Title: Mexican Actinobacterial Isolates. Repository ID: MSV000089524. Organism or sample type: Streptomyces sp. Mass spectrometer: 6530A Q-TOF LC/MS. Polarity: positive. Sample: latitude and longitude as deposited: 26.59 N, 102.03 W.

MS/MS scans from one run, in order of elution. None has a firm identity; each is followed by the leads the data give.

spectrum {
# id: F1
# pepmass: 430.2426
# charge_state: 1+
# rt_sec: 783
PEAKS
242.139;10 = C12H20NO4+,
216.121;100 = C10H18NO4+,
160.061;18 = C6H10NO4+,
159.063;61,
123.114;30,
115.038;40 = C5H7O3+ (*C(=O)CCC(=O)OC),
102.087;19,
99.041;19,
84.082;16 = C5H10N+ tetrahydropyridinium (piperidine type),
81.071;15 = C6H9+
}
Likely COC(=O)CCC(=O)OCCN1C(C)(C)CC(OC(=O)CCC(=O)OC)CC1(C)C (C21H35NO8, [M+H]+). Likely class: Carboxylic acids and derivatives. (p = 0.77).
Possible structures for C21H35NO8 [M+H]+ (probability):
- COC(=O)CCC(=O)OCCN1C(C)(C)CC(OC(=O)CCC(=O)OC)CC1(C)C (0.77)
- none of these (0.23)

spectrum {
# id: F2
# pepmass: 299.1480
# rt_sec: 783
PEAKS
147.039;9,
137.977;5,
135.846;6,
135.079;85 = C9H11O+,
129.059;15,
107.083;73,
69.034;100 = C4H5O+,
61.027;6 = C2H5O2+,
57.068;10,
55.052;12
}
Likely formula C15H22O6 ([M+H]+, ion C15H23O6+). This scan alone may not settle the call. (p = 0.86)

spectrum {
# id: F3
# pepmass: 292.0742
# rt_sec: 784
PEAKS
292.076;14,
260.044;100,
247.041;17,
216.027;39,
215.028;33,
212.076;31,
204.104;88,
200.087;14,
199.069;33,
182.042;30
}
The ion is C13H14N3O3S+. This scan alone may not settle the call.

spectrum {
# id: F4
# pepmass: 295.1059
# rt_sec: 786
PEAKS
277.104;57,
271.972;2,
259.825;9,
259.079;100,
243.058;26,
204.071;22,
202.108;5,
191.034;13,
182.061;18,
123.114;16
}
Ion formula probably C17H15N2O3+. This scan alone may not settle the call. Some main peaks are unassigned, so the spectrum may be mixed.

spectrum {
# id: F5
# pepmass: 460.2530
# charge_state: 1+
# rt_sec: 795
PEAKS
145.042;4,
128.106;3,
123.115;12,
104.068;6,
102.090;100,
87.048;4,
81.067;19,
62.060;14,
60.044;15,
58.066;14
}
Low-mass fragments fit 62.060 C2H8NO+, 60.044 C2H6NO+, 58.066 C3H8N+.

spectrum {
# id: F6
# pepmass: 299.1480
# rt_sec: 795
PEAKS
284.164;11,
202.100;10,
135.079;54 = C9H11O+,
129.050;8,
107.088;100,
91.036;18,
85.027;12 = C4H5O2+,
83.048;64 = C5H7O+,
69.033;29 = C4H5O+,
57.068;12 = C4H9+
}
Ion formula probably C15H23O6+. (p = 0.85)

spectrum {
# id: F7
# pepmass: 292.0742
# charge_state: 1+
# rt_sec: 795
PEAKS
277.054;36,
260.048;100 = C12H10N3O2S+ loss of CH4O,
244.017;8 = C11H6N3O2S+ loss of C2H8O,
229.088;8,
228.080;8,
212.079;31,
187.028;13,
171.053;13 = C10H7N2O+,
157.075;8 = C10H9N2+,
155.062;25 = C10H7N2+
}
[M+H]+ of C13H13N3O3S; best candidate, uncertain: Pyrisulfoxin A, COc1cc(-c2ccccn2)nc(C=NO)c1[S+](C)[O-]. This scan alone may not settle the call. (p = 0.58).
Possible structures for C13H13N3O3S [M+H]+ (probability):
- Pyrisulfoxin A, COc1cc(-c2ccccn2)nc(C=NO)c1[S+](C)[O-] (0.58)
- COSc1c(OC)cc(-c2ccccn2)nc1C=NO (0.04)
- none of these (0.38)

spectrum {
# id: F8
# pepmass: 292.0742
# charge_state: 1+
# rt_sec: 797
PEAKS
277.052;54,
260.050;100 = C12H10N3O2S+ loss of CH4O,
242.040;16 = C12H8N3OS+ loss of CH6O2,
228.076;22 = C12H10N3O2+ loss of CH4OS,
227.063;36,
215.026;22 = C11H7N2OS+ loss of C2H7NO2,
213.090;15,
212.074;35,
199.080;20,
183.073;21
}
[M+H]+ of C13H13N3O3S; best candidate, uncertain: Pyrisulfoxin A, COc1cc(-c2ccccn2)nc(C=NO)c1[S+](C)[O-]. This scan alone may not settle the call. (p = 0.58).
Possible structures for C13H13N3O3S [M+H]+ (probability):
- Pyrisulfoxin A, COc1cc(-c2ccccn2)nc(C=NO)c1[S+](C)[O-] (0.58)
- COSc1c(OC)cc(-c2ccccn2)nc1C=NO (0.04)
- none of these (0.38)

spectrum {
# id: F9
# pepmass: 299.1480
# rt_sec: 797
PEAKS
271.136;28,
228.030;64,
135.080;87 = C9H11O+,
107.085;48 = C8H11+,
99.040;34,
85.028;45 = C4H5O2+,
83.050;42 = C5H7O+,
69.035;78 = C4H5O+,
61.028;32 = C2H5O2+,
57.034;100 = C3H5O+
}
Ion formula probably C15H23O6+. (p = 0.85)

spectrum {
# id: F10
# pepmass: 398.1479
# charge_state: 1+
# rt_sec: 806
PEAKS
283.052;30,
267.075;11,
266.106;45 = C11H16N5OS+,
248.089;39 = C13H14NO4+,
231.070;26,
182.051;100,
134.042;17,
55.016;18
}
[M+H]+ of C16H23N5O5S; best candidate, uncertain: 2-Methylthioribosyl-trans-zeatin, CSc1nc(NCC=C(C)CO)c2ncn(C3OC(CO)C(O)C3O)c2n1. (p = 0.65).
Possible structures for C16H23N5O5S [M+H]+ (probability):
- 2-Methylthioribosyl-trans-zeatin, CSc1nc(NCC=C(C)CO)c2ncn(C3OC(CO)C(O)C3O)c2n1 (0.65)
- none of these (0.35)

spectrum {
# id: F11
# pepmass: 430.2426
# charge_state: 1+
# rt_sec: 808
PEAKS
216.123;100 = C10H18NO4+,
159.064;26 = C7H11O4+ (*CCOC(=O)CCC(=O)OC),
128.108;6 = C7H14NO+,
123.112;31,
115.040;16 = C5H7O3+ (*C(=O)CCC(=O)OC),
102.090;20 = C5H12NO+,
101.068;7,
99.046;9 = C5H7O2+,
84.076;10,
55.017;10 = C3H3O+
}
Likely COC(=O)CCC(=O)OCCN1C(C)(C)CC(OC(=O)CCC(=O)OC)CC1(C)C (C21H35NO8, [M+H]+). (p = 0.75).
Possible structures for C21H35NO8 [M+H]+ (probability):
- COC(=O)CCC(=O)OCCN1C(C)(C)CC(OC(=O)CCC(=O)OC)CC1(C)C (0.75)
- none of these (0.25)

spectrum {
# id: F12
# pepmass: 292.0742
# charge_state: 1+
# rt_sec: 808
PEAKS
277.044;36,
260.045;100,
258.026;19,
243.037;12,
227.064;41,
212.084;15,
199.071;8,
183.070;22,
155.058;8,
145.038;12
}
The ion is C13H14N3O3S+. This scan alone may not settle the call. Some main peaks are unassigned, so the spectrum may be mixed.

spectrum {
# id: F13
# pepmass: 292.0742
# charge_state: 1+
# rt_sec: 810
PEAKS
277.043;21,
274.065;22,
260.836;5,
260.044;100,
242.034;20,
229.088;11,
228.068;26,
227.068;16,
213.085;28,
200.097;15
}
The ion is C13H14N3O3S+. This scan alone may not settle the call. Some main peaks are unassigned, so the spectrum may be mixed.

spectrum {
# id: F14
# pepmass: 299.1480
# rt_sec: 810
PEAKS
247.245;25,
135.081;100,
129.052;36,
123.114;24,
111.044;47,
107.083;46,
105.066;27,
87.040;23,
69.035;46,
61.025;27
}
Ion formula probably C15H23O6+. This scan alone may not settle the call. Some main peaks are unassigned, so the spectrum may be mixed.

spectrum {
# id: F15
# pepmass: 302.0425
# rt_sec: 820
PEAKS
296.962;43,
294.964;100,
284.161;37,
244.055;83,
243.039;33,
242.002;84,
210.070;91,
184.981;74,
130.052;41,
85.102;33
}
Low-mass fragments fit 85.102 C6H13+.
